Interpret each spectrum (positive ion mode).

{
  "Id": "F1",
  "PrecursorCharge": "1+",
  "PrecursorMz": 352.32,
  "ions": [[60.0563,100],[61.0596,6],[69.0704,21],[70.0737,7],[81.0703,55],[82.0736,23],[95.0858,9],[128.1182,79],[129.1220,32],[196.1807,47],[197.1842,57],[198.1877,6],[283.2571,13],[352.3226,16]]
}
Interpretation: Low-mass fragments fit 128.1182 C6H14N3+, 95.0858 C7H11+, 81.0703 C6H9+, 69.0704 C5H9+. No confident formula. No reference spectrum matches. Eluted at 243 s.

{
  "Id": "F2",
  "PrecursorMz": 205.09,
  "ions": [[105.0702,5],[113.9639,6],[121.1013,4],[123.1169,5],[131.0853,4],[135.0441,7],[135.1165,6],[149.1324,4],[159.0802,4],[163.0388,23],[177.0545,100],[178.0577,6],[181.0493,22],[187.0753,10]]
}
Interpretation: Low-mass fragments fit 123.1169 C9H15+. No confident formula. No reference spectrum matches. Eluted at 244 s.

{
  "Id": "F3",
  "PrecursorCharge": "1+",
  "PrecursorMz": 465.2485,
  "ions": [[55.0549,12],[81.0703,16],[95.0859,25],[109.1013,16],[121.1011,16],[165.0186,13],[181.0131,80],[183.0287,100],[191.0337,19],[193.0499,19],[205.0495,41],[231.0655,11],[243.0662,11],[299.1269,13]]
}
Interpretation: Low-mass fragments fit 109.1013 C8H13+, 95.0859 C7H11+, 81.0703 C6H9+, 55.0549 C4H7+. No confident formula. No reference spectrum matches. Eluted at 265 s.

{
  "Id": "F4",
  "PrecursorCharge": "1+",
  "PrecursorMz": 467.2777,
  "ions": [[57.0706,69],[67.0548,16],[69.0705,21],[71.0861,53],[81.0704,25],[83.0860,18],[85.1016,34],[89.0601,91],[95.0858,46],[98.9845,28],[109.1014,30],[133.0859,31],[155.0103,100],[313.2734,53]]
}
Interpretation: Low-mass fragments fit 109.1014 C8H13+, 95.0858 C7H11+, 89.0601 C4H9O2+, 85.1016 C6H13+, 83.0860 C6H11+, 81.0704 C6H9+, 71.0861 C5H11+, 69.0705 C5H9+, 67.0548 C5H7+, 57.0706 C4H9+. Commonly read as 89.0601 (polyethylene glycol unit), though other structures fit. No confident formula. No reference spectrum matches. Eluted at 398 s.

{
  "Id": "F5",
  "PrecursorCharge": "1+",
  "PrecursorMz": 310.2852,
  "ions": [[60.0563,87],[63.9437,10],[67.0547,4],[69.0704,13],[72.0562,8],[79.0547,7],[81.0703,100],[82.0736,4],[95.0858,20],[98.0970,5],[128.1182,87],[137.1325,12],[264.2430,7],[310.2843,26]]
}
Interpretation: Low-mass fragments fit 137.1325 C10H17+, 128.1182 C6H14N3+, 95.0858 C7H11+, 81.0703 C6H9+, 79.0547 C6H7+, 69.0704 C5H9+. No confident formula. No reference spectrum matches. Eluted at 247 s.

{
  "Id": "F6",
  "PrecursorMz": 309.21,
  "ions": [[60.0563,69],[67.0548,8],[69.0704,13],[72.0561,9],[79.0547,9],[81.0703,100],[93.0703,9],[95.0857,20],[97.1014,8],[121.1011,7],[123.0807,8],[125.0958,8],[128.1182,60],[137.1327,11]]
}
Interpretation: Low-mass fragments fit 137.1327 C10H17+, 128.1182 C6H14N3+, 97.1014 C7H13+, 95.0857 C7H11+, 93.0703 C7H9+, 81.0703 C6H9+, 79.0547 C6H7+, 72.0561 C2H6N3+, 69.0704 C5H9+, 67.0548 C5H7+. No confident formula. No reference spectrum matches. Eluted at 248 s.

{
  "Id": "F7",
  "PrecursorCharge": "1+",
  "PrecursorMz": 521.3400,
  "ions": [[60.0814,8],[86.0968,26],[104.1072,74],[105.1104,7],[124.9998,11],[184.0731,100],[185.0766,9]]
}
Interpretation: Low-mass fragments fit 104.1072 C5H14NO+, 86.0968 C5H12N+, 60.0814 C3H10N+. Commonly read as 104.1072 (choline), though other structures fit. No confident formula. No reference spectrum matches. Eluted at 345 s.

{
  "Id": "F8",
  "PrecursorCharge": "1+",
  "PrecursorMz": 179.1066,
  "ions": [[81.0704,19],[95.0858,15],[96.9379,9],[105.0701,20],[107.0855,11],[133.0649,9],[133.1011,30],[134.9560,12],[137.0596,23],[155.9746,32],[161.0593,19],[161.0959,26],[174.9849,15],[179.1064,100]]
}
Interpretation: Low-mass fragments fit 107.0855 C8H11+, 105.0701 C8H9+, 95.0858 C7H11+, 81.0704 C6H9+. No confident formula. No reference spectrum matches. Eluted at 288 s.

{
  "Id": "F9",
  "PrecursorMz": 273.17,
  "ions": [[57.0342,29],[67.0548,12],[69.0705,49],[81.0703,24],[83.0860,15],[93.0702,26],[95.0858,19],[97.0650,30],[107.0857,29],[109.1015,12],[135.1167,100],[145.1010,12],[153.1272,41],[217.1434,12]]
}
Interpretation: Low-mass fragments fit 153.1272 C10H17O+, 109.1015 C8H13+, 107.0857 C8H11+, 97.0650 C6H9O+, 95.0858 C7H11+, 93.0702 C7H9+, 83.0860 C6H11+, 81.0703 C6H9+, 69.0705 C5H9+, 67.0548 C5H7+, 57.0342 C3H5O+. No confident formula. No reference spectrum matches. Eluted at 346 s.

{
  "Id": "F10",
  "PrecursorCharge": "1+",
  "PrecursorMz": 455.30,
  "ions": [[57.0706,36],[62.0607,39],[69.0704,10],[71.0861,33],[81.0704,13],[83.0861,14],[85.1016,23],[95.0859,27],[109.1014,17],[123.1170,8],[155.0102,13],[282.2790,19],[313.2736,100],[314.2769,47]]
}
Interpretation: Low-mass fragments fit 123.1170 C9H15+, 109.1014 C8H13+, 95.0859 C7H11+, 85.1016 C6H13+, 83.0861 C6H11+, 81.0704 C6H9+, 71.0861 C5H11+, 69.0704 C5H9+, 62.0607 C2H8NO+. No confident formula. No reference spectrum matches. Eluted at 359 s.

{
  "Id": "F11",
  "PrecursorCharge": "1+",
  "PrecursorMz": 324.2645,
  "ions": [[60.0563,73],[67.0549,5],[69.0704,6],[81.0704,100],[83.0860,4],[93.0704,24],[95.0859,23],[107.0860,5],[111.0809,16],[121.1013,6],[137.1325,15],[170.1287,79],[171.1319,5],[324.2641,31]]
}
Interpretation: Low-mass fragments fit 170.1287 C8H16N3O+, 137.1325 C10H17+, 111.0809 C7H11O+, 95.0859 C7H11+, 93.0704 C7H9+, 81.0704 C6H9+, 69.0704 C5H9+. No confident formula. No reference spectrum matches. Eluted at 260 s.

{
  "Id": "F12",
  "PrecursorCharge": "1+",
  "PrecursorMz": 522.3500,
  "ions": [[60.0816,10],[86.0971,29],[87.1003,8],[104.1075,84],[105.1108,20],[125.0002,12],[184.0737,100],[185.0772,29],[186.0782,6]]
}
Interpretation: Low-mass fragments fit 104.1075 C5H14NO+, 86.0971 C5H12N+. Commonly read as 104.1075 (choline), though other structures fit. No confident formula. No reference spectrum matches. Eluted at 343 s.

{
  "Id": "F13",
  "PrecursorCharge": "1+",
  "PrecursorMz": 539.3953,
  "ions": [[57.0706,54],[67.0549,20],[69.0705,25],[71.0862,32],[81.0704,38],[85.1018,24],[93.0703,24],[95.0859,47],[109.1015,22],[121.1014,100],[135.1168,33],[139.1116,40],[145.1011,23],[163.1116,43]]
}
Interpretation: Low-mass fragments fit 163.1116 C11H15O+, 145.1011 C11H13+, 139.1116 C9H15O+, 109.1015 C8H13+, 95.0859 C7H11+, 93.0703 C7H9+, 85.1018 C6H13+, 81.0704 C6H9+, 71.0862 C5H11+, 69.0705 C5H9+, 67.0549 C5H7+. No confident formula. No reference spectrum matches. Eluted at 391 s.

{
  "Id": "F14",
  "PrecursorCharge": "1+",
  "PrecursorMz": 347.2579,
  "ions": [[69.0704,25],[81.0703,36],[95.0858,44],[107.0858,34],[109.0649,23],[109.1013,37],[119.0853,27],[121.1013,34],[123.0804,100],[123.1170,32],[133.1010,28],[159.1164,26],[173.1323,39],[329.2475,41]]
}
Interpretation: Low-mass fragments fit 173.1323 C13H17+, 123.1170 C9H15+, 123.0804 C8H11O+, 119.0853 C9H11+, 109.1013 C8H13+, 109.0649 C7H9O+, 107.0858 C8H11+, 95.0858 C7H11+, 81.0703 C6H9+, 69.0704 C5H9+. No confident formula. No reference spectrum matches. Eluted at 298 s.

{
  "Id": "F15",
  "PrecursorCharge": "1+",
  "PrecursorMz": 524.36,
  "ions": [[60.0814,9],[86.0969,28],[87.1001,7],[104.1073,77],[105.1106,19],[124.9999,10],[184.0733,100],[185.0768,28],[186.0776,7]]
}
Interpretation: Best ion formula, uncertain: C26H53NO7P+. What was isolated is the M+2 isotope of that ion. Confidence 0.53. Eluted at 372 s.

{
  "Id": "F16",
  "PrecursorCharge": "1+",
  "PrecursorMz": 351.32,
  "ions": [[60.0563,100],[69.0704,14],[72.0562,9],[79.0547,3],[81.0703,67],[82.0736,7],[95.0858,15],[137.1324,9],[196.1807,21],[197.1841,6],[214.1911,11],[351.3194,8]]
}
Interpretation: C21H40N3O+; most likely C21H39N3O as [M+H]+. No structure assigned. What was isolated is the M+1 isotope of that ion. Confidence 0.82. Eluted at 259 s.

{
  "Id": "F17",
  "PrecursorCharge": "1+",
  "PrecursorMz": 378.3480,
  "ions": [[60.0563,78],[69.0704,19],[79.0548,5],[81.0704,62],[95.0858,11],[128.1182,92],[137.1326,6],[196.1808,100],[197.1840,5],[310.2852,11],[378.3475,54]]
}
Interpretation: Low-mass fragments fit 137.1326 C10H17+, 128.1182 C6H14N3+, 95.0858 C7H11+, 81.0704 C6H9+, 69.0704 C5H9+. No confident formula. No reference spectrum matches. Eluted at 305 s.

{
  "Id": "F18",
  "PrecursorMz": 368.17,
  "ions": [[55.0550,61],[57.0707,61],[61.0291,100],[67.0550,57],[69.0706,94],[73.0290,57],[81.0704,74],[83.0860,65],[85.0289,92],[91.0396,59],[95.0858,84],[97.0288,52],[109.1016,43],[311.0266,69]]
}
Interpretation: Low-mass fragments fit 109.1016 C8H13+, 97.0288 C5H5O2+, 95.0858 C7H11+, 91.0396 C3H7O3+, 85.0289 C4H5O2+, 83.0860 C6H11+, 81.0704 C6H9+, 73.0290 C3H5O2+. No confident formula. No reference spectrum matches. Eluted at 369 s.

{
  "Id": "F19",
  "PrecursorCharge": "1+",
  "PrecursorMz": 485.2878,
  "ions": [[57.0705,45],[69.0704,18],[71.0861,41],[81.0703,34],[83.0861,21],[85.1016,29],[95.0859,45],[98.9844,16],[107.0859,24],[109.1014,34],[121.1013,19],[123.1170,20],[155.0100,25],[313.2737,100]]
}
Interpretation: Low-mass fragments fit 123.1170 C9H15+, 109.1014 C8H13+, 107.0859 C8H11+, 95.0859 C7H11+, 85.1016 C6H13+, 83.0861 C6H11+, 81.0703 C6H9+, 71.0861 C5H11+, 69.0704 C5H9+, 57.0705 C4H9+. No confident formula. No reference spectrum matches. Eluted at 397 s.

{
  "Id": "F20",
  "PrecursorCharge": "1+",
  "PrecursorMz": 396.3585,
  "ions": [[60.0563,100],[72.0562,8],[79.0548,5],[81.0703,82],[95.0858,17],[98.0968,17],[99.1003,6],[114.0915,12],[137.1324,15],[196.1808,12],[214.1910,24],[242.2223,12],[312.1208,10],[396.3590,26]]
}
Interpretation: Low-mass fragments fit 137.1324 C10H17+, 114.0915 C6H12NO+, 98.0968 C6H12N+, 95.0858 C7H11+, 81.0703 C6H9+. No confident formula. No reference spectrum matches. Eluted at 249 s.

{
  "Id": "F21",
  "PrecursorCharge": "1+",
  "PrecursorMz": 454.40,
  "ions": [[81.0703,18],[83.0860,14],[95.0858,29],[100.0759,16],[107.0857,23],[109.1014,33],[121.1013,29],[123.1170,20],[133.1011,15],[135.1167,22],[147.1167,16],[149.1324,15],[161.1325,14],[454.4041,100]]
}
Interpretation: Low-mass fragments fit 161.1325 C12H17+, 149.1324 C11H17+, 147.1167 C11H15+, 123.1170 C9H15+, 109.1014 C8H13+, 107.0857 C8H11+, 100.0759 C5H10NO+, 95.0858 C7H11+, 83.0860 C6H11+, 81.0703 C6H9+. No confident formula. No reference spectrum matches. Eluted at 382 s.

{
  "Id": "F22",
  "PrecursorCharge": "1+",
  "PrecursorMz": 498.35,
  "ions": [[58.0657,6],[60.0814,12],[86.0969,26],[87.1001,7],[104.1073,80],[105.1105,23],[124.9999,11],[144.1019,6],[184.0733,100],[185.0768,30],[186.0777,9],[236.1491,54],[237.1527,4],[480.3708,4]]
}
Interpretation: Low-mass fragments fit 144.1019 C7H14NO2+, 104.1073 C5H14NO+, 86.0969 C5H12N+, 60.0814 C3H10N+, 58.0657 C3H8N+. Commonly read as 104.1073 (choline), though other structures fit. No confident formula. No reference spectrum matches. Eluted at 361 s.

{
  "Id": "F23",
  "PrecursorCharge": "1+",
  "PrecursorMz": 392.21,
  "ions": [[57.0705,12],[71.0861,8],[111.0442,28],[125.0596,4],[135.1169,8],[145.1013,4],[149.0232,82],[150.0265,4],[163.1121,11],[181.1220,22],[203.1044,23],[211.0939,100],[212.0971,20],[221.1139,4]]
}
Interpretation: Low-mass fragments fit 163.1121 C11H15O+, 111.0442 C6H7O2+, 71.0861 C5H11+, 57.0705 C4H9+. No confident formula. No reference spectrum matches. Eluted at 332 s.

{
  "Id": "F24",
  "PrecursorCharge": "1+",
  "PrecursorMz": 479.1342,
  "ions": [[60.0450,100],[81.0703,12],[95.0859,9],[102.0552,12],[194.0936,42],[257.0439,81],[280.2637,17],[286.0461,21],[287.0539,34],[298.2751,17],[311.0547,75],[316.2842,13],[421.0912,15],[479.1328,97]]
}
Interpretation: Low-mass fragments fit 102.0552 C4H8NO2+, 95.0859 C7H11+, 81.0703 C6H9+, 60.0450 C2H6NO+. No confident formula. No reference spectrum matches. Eluted at 271 s.

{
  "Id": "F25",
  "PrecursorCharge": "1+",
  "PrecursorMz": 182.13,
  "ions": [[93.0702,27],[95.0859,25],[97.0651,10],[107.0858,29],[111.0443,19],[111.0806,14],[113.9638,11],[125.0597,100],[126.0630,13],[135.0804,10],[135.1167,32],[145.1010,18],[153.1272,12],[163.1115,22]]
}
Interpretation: Low-mass fragments fit 153.1272 C10H17O+, 135.0804 C9H11O+, 125.0597 C7H9O2+, 111.0806 C7H11O+, 111.0443 C6H7O2+, 107.0858 C8H11+, 97.0651 C6H9O+, 95.0859 C7H11+, 93.0702 C7H9+. No confident formula. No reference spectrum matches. Eluted at 332 s.

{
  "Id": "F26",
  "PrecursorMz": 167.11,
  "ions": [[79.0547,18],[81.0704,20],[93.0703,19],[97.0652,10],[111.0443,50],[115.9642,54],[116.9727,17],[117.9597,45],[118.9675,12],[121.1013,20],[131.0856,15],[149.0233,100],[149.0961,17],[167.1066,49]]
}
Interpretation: No confident formula. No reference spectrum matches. Eluted at 326 s.

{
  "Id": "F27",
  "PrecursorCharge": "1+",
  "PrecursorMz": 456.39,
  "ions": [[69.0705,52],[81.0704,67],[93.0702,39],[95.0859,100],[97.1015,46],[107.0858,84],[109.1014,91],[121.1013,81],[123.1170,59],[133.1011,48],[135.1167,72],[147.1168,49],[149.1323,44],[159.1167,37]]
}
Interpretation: Best ion formula, uncertain: C31H51O2+. What was isolated is the M+1 isotope of that ion. Confidence 0.60. Eluted at 399 s.

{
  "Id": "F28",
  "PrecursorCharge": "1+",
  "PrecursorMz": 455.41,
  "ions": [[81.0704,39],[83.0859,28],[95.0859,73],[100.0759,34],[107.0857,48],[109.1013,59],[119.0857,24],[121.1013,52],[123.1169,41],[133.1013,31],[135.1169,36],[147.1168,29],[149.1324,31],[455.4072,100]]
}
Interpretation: Low-mass fragments fit 149.1324 C11H17+, 147.1168 C11H15+, 123.1169 C9H15+, 119.0857 C9H11+, 109.1013 C8H13+, 107.0857 C8H11+, 100.0759 C5H10NO+, 95.0859 C7H11+, 83.0859 C6H11+, 81.0704 C6H9+. No confident formula. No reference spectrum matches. Eluted at 384 s.

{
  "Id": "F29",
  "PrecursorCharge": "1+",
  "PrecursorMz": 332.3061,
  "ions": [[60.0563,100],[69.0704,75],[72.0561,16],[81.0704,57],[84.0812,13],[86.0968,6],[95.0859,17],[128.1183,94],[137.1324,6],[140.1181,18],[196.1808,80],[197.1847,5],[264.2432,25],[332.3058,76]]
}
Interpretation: Low-mass fragments fit 140.1181 C7H14N3+, 137.1324 C10H17+, 128.1183 C6H14N3+, 95.0859 C7H11+, 86.0968 C5H12N+, 84.0812 C5H10N+, 81.0704 C6H9+, 72.0561 C2H6N3+, 69.0704 C5H9+. No confident formula. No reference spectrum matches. Eluted at 310 s.

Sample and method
Sample origin: Euphorbiaceae
MS platform: Q-Exactive Plus
Preparation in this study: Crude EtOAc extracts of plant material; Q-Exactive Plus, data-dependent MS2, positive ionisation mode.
This injection: extract: ethyl acetate; material: plant crude extract; setting: New Caledonia; method: Q-Exactive Plus, ddMS2, positive mode
Dataset: New Caledonian Euphorbiaceae part1
MassIVE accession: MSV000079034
